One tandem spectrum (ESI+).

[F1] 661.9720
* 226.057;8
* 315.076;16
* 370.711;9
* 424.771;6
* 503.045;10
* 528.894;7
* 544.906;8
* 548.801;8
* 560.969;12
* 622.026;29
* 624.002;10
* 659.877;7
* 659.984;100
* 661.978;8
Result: Likely inorganic or metal-containing ion. Confidence 0.65. RT 32 s.

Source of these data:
Sample origin: Homo sapiens
Mass spectrometer: maXis
Study: DrugMetabolism
